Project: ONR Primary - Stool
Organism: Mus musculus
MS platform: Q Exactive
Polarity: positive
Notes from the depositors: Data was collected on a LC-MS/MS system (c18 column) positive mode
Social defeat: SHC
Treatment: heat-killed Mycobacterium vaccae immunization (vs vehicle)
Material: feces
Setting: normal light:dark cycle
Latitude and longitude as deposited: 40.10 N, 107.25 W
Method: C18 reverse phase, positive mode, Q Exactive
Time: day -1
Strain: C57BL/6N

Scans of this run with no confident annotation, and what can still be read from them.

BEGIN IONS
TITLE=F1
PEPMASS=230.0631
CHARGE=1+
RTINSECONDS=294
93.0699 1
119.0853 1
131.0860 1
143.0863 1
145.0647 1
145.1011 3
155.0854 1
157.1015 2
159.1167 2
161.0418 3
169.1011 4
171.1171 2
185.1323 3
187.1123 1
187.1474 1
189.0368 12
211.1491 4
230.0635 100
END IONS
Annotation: Tentative composition C13H12NOS+. A better scan would help confirm this.

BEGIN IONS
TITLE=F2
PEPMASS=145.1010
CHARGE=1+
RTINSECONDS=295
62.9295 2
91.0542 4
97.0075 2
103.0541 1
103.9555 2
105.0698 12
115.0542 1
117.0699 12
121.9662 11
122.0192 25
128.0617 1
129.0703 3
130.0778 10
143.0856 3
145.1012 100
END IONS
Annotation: Neutral losses: C2H4 to 117.0699. Composition C11H13+; not identified further. (p = 1.00).
Ranked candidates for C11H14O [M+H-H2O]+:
- 4% 4-methyl-1,2,3,4-tetrahydronaphthalen-1-ol, CC1CCC(O)c2ccccc21
- 4% 1-methyl-3,4-dihydro-2H-naphthalen-1-ol, CC1(O)CCCc2ccccc21
- 3% 2,2-dimethyl-1,3-dihydroinden-1-ol, CC1(C)Cc2ccccc2C1O
- 89% none of these

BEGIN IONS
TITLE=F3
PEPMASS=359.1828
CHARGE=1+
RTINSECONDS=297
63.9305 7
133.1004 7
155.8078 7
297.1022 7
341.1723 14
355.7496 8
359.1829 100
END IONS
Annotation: Neutral losses: H2O to 341.1723. Fragments: 341.1723 C19H26NaO4+, 133.1004 C10H13+. Tentative composition C19H28NaO5+.

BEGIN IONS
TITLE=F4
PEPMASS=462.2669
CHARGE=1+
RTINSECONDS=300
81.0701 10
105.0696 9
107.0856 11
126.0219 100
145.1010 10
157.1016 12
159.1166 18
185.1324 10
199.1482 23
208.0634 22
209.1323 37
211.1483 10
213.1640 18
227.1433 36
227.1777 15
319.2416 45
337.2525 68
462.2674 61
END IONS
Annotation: Tentative composition C26H40NO4S+. (p = 0.64)

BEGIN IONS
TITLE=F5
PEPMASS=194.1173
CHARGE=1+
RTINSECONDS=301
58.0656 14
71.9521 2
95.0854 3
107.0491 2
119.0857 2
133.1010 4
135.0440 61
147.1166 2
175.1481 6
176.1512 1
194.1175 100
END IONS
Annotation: Neutral losses: C3H9N to 135.0440. [M]+ of C11H16NO2; best candidate, uncertain: (4-carboxyphenyl)methyl-trimethylazanium, C[N+](C)(C)Cc1ccc(C(=O)O)cc1. (p = 0.56).
Ranked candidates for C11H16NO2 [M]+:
- 56% (4-carboxyphenyl)methyl-trimethylazanium, C[N+](C)(C)Cc1ccc(C(=O)O)cc1
- 6% (3-carboxyphenyl)methyl-trimethylazanium, C[N+](C)(C)Cc1cccc(C(=O)O)c1
- 38% none of these

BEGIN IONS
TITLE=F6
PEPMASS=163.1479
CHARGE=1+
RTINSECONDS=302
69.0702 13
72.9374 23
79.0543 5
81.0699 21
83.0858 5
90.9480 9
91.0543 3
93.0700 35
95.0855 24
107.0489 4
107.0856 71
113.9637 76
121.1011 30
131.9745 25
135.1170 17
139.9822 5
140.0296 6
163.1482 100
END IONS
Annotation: Neutral losses: C2H4 to 135.1170, C3H6 to 121.1011, C4H8 to 107.0856, C5H8 to 95.0855. Assigned ions: 107.0856 C8H11+, 93.0700 C7H9+. Composition C12H19+; not identified further. (p = 0.99)

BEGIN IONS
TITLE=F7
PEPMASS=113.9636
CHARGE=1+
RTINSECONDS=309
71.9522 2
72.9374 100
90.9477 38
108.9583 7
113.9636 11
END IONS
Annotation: Probably not a sample metabolite as such: iron adduct ion, FeC2H4NO+. (p = 0.97)

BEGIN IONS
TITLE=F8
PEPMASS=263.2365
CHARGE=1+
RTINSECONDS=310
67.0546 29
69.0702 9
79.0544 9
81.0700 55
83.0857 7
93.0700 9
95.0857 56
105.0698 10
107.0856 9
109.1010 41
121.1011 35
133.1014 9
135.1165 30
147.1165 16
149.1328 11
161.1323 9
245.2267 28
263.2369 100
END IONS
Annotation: Neutral losses: H2O to 245.2267. Fragments: 109.1010 C8H13+, 95.0857 C7H11+, 81.0700 C6H9+. Composition C18H31O+; not identified further. (p = 1.00)
